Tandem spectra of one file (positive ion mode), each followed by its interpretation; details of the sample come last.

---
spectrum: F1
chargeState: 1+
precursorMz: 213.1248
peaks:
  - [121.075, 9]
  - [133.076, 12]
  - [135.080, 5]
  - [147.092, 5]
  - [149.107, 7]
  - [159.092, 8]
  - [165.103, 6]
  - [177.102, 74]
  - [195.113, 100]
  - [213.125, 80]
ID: By mass alone: 165.103 C9H13N2O+, 159.092 C10H11N2+, 149.107 C9H13N2+, 147.092 C9H11N2+. Observed at 79 s.

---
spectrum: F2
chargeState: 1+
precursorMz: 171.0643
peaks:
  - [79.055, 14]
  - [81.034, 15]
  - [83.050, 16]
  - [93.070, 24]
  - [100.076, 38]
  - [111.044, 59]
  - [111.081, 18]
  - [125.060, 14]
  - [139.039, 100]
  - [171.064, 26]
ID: Losses from the precursor: CH4O to 139.039, CH2O2 to 125.060, C2H4O2 to 111.044. By mass alone: 139.039 C7H7O3+, 125.060 C7H9O2+, 111.081 C7H11O+, 111.044 C6H7O2+, 93.070 C7H9+, 83.050 C5H7O+, 81.034 C5H5O+, 79.055 C6H7+. Observed at 79 s.

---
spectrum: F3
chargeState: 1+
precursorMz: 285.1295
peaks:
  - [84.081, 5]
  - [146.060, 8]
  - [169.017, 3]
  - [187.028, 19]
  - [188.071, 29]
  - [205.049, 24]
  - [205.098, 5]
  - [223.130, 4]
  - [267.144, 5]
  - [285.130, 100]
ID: By mass alone: 84.081 C5H10N+. Commonly read as 84.081 (lysine or pipecolate immonium), though other structures fit. Observed at 81 s.

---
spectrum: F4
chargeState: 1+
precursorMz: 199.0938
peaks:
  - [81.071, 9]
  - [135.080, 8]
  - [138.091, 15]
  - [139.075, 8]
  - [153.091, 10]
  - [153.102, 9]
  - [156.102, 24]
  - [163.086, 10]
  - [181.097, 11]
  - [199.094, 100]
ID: By mass alone: 153.102 C8H13N2O+. Observed at 82 s.

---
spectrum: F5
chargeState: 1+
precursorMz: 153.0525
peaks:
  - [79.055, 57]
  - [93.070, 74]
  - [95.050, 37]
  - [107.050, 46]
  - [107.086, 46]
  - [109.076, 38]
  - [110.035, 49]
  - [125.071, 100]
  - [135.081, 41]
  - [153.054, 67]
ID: By mass alone: 110.035 C4H4N3O+. Observed at 83 s.

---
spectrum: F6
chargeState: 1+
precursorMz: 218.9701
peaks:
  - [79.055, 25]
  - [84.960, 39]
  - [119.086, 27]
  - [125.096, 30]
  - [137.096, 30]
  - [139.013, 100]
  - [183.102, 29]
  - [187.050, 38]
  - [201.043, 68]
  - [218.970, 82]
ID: Losses from the precursor: SO3 to 139.013. Observed at 85 s.

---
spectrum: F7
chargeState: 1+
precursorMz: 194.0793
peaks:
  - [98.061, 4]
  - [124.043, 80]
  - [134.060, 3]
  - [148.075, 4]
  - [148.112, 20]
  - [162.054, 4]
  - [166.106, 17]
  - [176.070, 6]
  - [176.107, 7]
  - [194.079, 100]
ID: Ion formula probably C8H13NNaO3+. This ion alone may not settle the call. Observed at 85 s.

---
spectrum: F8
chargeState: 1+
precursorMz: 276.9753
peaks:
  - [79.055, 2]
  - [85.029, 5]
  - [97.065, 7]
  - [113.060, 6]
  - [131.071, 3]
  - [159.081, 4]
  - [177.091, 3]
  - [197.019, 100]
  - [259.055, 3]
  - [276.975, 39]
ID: Losses from the precursor: SO3 to 197.019. Observed at 86 s.

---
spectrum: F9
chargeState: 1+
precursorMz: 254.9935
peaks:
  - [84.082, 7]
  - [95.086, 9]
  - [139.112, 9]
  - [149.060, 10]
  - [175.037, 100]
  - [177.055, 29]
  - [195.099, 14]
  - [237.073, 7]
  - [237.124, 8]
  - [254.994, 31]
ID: Losses from the precursor: SO3 to 175.037. Observed at 88 s.

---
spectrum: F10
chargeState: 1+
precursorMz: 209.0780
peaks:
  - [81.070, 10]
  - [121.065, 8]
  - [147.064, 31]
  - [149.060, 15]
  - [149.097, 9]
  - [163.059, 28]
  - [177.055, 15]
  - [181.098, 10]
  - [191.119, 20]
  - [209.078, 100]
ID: By mass alone: 81.070 C6H9+. Observed at 88 s.

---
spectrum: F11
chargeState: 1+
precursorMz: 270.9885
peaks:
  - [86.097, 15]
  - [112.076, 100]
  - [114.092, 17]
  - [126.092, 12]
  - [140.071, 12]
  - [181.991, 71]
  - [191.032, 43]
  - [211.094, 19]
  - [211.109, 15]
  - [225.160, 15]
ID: Losses from the precursor: SO3 to 191.032. Observed at 88 s.

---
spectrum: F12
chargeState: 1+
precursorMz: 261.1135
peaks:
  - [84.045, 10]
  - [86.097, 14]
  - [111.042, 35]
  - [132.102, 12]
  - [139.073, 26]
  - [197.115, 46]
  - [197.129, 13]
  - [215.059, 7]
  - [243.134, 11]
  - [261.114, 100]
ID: By mass alone: 132.102 C6H14NO2+, 86.097 C5H12N+, 84.045 C4H6NO+. Commonly read as 86.097 (leucine or isoleucine immonium), 84.045 (glutamate or glutamine fragment), though other structures fit. Observed at 89 s.

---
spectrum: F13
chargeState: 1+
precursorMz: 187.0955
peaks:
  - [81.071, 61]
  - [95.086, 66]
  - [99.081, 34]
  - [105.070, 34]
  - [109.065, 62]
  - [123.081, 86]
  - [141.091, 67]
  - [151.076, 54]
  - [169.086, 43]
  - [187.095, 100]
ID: Losses from the precursor: H2O to 169.086, 2 H2O to 151.076, CH2O2 to 141.091, CH2O2 + H2O to 123.081. By mass alone: 141.091 C8H13O2+, 123.081 C8H11O+, 109.065 C7H9O+, 99.081 C6H11O+, 95.086 C7H11+, 81.071 C6H9+. Observed at 90 s.

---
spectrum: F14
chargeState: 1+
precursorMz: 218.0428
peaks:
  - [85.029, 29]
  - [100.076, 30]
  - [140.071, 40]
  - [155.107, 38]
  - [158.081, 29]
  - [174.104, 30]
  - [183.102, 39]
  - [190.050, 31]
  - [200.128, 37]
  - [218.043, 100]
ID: By mass alone: 85.029 C4H5O2+. Observed at 95 s.

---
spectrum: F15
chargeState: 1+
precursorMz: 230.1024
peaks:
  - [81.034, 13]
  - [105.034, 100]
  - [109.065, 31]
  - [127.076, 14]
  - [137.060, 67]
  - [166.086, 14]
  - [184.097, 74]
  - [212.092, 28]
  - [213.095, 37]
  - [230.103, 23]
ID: Tentatively the lipid FA 8:2;O2 amide of glycine (C10H15NO5, [M+H]+). Estimated probability 0.81. Observed at 96 s.
Peak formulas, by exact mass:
81.034: C5H5O+
105.034: C7H5O+
109.065: C7H9O+
127.076: C7H11O2+
137.060: C8H9O2+
166.086: C9H12NO2+
184.097: C9H14NO3+
212.092: C10H14NO4+
230.103: precursor

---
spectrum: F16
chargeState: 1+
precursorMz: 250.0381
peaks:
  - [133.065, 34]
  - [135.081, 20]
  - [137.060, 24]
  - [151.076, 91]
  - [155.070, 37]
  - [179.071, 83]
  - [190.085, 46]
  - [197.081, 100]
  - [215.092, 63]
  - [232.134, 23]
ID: By mass alone: 155.070 C8H11O3+. Observed at 100 s.

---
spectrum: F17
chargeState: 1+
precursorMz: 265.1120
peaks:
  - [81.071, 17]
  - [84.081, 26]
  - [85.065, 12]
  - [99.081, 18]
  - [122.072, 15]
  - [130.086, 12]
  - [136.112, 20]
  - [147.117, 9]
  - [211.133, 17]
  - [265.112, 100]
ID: Formula candidates: C12H17N4OS+ (score 0.72, explains 65%). If C12H17N4OS+: fragment formulas: 136.112 C9H14N+, 122.072 C6H8N3+, 99.081 C6H11O+, 85.065 C5H9O+, 84.081 C5H10N+, 81.071 C6H9+. Observed at 104 s.

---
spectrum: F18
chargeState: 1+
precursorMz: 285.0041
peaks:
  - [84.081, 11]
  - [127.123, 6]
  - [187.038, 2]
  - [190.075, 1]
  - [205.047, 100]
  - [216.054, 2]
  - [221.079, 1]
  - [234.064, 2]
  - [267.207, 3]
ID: Losses from the precursor: SO3 to 205.047. By mass alone: 84.081 C5H10N+. Observed at 106 s.

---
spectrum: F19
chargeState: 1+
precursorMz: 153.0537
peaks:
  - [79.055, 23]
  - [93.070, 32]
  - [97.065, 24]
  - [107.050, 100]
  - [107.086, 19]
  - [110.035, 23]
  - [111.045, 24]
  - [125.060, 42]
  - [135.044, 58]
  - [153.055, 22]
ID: Losses from the precursor: H2O to 135.044, CO to 125.060, C2H2O to 111.045, CH2O2 to 107.050. By mass alone: 125.060 C7H9O2+, 111.045 C6H7O2+, 110.035 C4H4N3O+, 107.050 C7H7O+, 97.065 C6H9O+, 93.070 C7H9+, 79.055 C6H7+. Observed at 108 s.

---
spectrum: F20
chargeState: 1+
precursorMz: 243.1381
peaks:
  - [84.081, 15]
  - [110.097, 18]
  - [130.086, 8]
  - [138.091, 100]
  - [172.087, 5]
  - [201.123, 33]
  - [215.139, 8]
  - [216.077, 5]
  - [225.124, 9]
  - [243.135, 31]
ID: By mass alone: 110.097 C7H12N+, 84.081 C5H10N+. Commonly read as 84.081 (lysine or pipecolate immonium), though other structures fit. Observed at 113 s.

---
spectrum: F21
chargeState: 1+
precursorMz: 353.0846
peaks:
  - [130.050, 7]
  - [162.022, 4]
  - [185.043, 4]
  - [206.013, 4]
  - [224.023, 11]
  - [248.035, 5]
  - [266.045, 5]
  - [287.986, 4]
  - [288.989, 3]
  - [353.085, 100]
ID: By mass alone: 130.050 C5H8NO3+. Observed at 115 s.

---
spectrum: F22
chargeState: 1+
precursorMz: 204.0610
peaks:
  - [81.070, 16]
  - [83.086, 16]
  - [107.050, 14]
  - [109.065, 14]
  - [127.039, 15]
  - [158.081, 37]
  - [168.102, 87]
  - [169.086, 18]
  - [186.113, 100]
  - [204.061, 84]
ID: No confident match or formula. Observed at 116 s.

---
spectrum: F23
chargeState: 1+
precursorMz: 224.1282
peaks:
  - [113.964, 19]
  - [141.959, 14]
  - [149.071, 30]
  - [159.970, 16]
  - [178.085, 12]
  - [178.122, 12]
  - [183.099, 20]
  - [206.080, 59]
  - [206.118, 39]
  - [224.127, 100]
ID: Losses from the precursor: H2O to 206.118. Observed at 117 s.

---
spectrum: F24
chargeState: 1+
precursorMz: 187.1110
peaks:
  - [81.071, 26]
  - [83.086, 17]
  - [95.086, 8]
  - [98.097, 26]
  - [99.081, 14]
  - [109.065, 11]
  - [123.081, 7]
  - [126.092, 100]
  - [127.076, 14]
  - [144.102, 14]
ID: Losses from the precursor: C6H6 to 109.065. By mass alone: 123.081 C8H11O+, 109.065 C7H9O+, 99.081 C6H11O+, 95.086 C7H11+, 83.086 C6H11+, 81.071 C6H9+. Observed at 118 s.

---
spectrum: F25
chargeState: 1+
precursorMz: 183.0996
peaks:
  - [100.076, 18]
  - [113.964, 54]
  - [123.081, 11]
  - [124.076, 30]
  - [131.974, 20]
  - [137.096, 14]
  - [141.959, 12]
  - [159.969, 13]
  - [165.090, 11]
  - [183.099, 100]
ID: Ion formula probably C6H11N6O+. Observed at 120 s.

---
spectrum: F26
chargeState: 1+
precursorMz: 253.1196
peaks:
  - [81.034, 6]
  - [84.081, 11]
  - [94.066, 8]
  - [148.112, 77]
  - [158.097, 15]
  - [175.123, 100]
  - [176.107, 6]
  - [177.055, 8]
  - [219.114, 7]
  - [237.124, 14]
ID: Ion formula probably C12H17N2O4+. Estimated probability 0.76. Observed at 120 s.
Peak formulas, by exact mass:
81.034: C5H5O+
84.081: C5H10N+
94.066: C6H8N+
148.112: C10H14N+
158.097: C11H12N+
175.123: C11H15N2+
176.107: C11H14NO+
177.055: C10H9O3+

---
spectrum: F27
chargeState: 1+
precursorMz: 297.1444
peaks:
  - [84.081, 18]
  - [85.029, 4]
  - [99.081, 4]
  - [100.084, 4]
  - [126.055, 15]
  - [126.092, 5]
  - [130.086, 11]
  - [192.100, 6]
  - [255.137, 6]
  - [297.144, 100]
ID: Ion C14H21N2O5+, likely [M+H]+ of C14H20N2O5; structure open. Class: Carboxylic acids and derivatives. Estimated probability 0.85. Observed at 121 s.
Peak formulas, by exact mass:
84.081: C5H10N+
85.029: C4H5O2+
99.081: C6H11O+
126.055: C6H8NO2+
126.092: C7H12NO+
130.086: C6H12NO2+
297.144: precursor
Chance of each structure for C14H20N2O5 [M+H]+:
CC(=O)NC(CCCCn1cc(O)c(=O)cc1C)C(=O)O (in silico): 11%
CC(=O)NC(CCCCn1ccc(=O)c(O)c1C)C(=O)O (in silico): 7%
not listed: 82%

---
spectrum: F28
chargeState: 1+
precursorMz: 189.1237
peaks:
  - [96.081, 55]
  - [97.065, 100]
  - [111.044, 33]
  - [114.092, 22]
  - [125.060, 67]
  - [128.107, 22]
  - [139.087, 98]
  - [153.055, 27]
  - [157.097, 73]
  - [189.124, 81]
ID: Ion C8H17N2O3+, likely [M+H]+ of C8H16N2O3; structure open. Estimated probability 0.83. Observed at 124 s.
Peak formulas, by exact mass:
96.081: C6H10N+
97.065: C6H9O+
111.044: C6H7O2+
114.092: C6H12NO+
125.060: C7H9O2+
128.107: C7H14NO+
139.087: C7H11N2O+
157.097: C7H13N2O2+
189.124: precursor
Chance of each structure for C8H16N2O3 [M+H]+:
methyl 7-hydrazinyl-7-oxoheptanoate, COC(=O)CCCCCC(=O)NN: 10%
not listed: 90%

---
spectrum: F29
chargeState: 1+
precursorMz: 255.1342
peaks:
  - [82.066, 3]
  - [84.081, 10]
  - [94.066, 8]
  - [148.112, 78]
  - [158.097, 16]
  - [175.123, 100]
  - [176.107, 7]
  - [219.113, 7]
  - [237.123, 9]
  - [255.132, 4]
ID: Likely pyrraline, NC(CCCCn1c(C=O)ccc1CO)C(=O)O (C12H18N2O4, [M+H]+). Class: Carboxylic acids and derivatives. Estimated probability 0.70. Observed at 125 s.
Peak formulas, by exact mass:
84.081: C5H10N+
94.066: C6H8N+
148.112: C10H14N+
158.097: C11H12N+
175.123: C11H15N2+
176.107: C11H14NO+
219.113: C12H15N2O2+
237.123: C12H17N2O3+
255.132: precursor
Chance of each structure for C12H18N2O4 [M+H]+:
pyrraline, NC(CCCCn1c(C=O)ccc1CO)C(=O)O: 70%
NC(CCCCc1cc(CO)[nH]c1C=O)C(=O)O: 4%
not listed: 26%

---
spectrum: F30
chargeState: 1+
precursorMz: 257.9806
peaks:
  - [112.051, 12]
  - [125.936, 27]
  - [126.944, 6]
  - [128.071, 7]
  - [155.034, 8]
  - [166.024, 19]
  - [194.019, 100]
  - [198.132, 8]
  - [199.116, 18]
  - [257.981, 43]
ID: Not annotated. Observed at 126 s.

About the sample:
Source: Mus musculus
Instrument: Q Exactive
Study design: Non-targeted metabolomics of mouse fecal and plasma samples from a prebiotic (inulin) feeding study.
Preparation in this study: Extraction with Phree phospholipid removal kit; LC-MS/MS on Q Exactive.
Sample: extract: Phree phospholipid removal kit; treatment: inulin prebiotic
Data set: Plasma and Fecal Samples
